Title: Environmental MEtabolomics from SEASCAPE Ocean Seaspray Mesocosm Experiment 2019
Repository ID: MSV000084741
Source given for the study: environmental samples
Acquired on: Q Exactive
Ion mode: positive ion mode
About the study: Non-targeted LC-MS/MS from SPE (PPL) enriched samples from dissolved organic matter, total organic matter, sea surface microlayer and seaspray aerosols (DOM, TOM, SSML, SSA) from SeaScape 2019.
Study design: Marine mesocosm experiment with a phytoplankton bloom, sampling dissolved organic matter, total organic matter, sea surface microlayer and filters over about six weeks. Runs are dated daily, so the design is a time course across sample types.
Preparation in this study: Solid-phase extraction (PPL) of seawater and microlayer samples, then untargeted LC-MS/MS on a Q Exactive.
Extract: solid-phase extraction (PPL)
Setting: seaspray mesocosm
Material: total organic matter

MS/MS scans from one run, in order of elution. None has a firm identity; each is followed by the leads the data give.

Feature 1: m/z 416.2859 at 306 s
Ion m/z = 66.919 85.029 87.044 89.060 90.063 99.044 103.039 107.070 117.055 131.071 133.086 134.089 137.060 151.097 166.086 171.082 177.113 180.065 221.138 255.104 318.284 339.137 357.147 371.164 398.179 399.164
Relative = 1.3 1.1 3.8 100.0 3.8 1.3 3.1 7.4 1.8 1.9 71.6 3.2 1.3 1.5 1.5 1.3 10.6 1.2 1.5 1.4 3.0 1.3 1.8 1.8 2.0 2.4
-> Likely formula C18H38O9 ([M+NH4]+, ion C18H42NO9+). Likely class: Organooxygen compounds.
Candidates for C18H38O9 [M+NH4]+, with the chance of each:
3,6,9,12,15,18,21,24-octaoxahexacosan-1-ol, CCOCCOCCOCCOCCOCCOCCOCCOCCO 0.41
other 0.59
Peak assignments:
89.060 C4H9O2+
107.070 C4H11O3+
133.086 C6H13O3+
177.113 C8H17O4+

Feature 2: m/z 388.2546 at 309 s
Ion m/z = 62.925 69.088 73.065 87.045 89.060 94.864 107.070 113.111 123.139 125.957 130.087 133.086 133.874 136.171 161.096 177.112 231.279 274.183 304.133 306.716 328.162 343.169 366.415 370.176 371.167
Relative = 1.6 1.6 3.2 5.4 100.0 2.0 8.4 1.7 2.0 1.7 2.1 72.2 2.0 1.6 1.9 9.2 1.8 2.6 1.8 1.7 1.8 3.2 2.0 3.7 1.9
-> [M+NH4]+ of C16H34O9, probably Octaethylene glycol, OCCOCCOCCOCCOCCOCCOCCOCCO. Likely class: Organooxygen compounds.
Candidates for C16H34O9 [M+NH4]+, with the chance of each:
Octaethylene glycol, OCCOCCOCCOCCOCCOCCOCCOCCO 0.90
other 0.10
Peak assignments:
87.045 C4H7O2+
89.060 C4H9O2+ (*CCOCCO)
107.070 C4H11O3+ (*OCCOCCO)
133.086 C6H13O3+ (*CCOCCOCCO)
177.112 C8H17O4+ (*CCOCCOCCOCCO)

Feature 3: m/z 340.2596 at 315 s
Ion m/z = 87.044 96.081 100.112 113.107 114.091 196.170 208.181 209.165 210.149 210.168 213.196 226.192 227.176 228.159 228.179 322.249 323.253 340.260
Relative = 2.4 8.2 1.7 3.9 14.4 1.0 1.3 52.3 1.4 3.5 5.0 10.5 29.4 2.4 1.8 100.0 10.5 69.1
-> [M+H]+ of C18H33N3O3, probably O=C1CCCCCNC(=O)CCCCCNC(=O)CCCCCN1. Likely class: Lactams.
Candidates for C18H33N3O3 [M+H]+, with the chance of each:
O=C1CCCCCNC(=O)CCCCCNC(=O)CCCCCN1 0.75
other 0.25
Peak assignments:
96.081 C6H10N+
114.091 C6H12NO+
209.165 C12H21N2O+
213.196 C12H25N2O+
226.192 C12H24N3O+
227.176 C12H23N2O2+
322.249 C18H32N3O2+ loss of H2O
340.260 C18H34N3O3+ (precursor)

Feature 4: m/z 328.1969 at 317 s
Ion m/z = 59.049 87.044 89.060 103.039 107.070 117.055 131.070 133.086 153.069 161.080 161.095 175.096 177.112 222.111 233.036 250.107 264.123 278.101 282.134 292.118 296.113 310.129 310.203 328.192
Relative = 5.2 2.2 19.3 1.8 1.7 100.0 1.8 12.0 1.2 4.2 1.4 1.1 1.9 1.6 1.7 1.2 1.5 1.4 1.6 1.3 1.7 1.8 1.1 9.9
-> [M+NH4]+ of C13H26O8, probably COC(=O)COCCOCCOCCOCCOCCO. Likely class: Carboxylic acids and derivatives.
Candidates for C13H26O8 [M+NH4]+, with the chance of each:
COC(=O)COCCOCCOCCOCCOCCO 0.72
other 0.28
Peak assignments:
59.049 C3H7O+
89.060 C4H9O2+ (*CCOCCO)
117.055 C5H9O3+
133.086 C6H13O3+ (*CCOCCOCCO)
161.080 C7H13O4+

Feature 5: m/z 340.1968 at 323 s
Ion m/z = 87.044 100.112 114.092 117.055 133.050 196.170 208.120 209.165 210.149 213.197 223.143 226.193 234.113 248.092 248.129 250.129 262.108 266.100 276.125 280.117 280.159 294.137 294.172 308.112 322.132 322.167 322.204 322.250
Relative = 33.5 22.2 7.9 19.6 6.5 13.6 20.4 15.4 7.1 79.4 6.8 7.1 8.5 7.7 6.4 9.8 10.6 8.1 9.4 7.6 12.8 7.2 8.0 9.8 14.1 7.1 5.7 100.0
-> By mass alone: 133.050 C5H9O4+, 117.055 C5H9O3+, 114.092 C6H12NO+, 100.112 C6H14N+, 87.044 C4H7O2+.

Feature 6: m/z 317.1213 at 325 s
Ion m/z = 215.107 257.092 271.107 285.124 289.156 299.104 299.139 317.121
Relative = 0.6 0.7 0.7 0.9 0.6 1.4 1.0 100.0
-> Probably not a sample metabolite as such: calcium adduct ion, CaC12H25N2O3S+.

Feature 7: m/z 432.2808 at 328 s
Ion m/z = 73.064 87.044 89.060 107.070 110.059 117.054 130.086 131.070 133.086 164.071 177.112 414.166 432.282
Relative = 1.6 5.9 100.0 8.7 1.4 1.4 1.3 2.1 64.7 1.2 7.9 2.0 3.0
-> [M+NH4]+ of C18H38O10, probably Nonaethylene glycol, OCCOCCOCCOCCOCCOCCOCCOCCOCCO. Likely class: Organooxygen compounds.
Candidates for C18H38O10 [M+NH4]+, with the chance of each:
Nonaethylene glycol, OCCOCCOCCOCCOCCOCCOCCOCCOCCO 0.86
other 0.14
Peak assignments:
87.044 C4H7O2+
89.060 C4H9O2+ (*CCOCCO)
107.070 C4H11O3+ (*OCCOCCO)
133.086 C6H13O3+ (*CCOCCOCCO)
177.112 C8H17O4+ (*CCOCCOCCOCCO)
432.282 C18H42NO10+ (precursor)

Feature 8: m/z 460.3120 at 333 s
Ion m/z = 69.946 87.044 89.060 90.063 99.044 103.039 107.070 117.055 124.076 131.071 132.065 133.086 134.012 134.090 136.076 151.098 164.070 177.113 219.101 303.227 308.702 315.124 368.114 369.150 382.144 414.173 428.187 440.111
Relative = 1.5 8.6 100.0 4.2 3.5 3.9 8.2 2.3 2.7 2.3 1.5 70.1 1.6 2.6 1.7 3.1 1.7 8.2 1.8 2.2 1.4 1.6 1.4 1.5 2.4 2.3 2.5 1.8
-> Tentatively PEG-10EO, CCOCCOCCOCCOCCOCCOCCOCCOCCOCCO (C20H42O10, [M+NH4]+). Likely class: Organooxygen compounds.
Candidates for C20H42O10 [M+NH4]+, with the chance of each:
PEG-10EO, CCOCCOCCOCCOCCOCCOCCOCCOCCOCCO 0.51
other 0.49
Peak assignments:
87.044 C4H7O2+
89.060 C4H9O2+
107.070 C4H11O3+
133.086 C6H13O3+
177.113 C8H17O4+
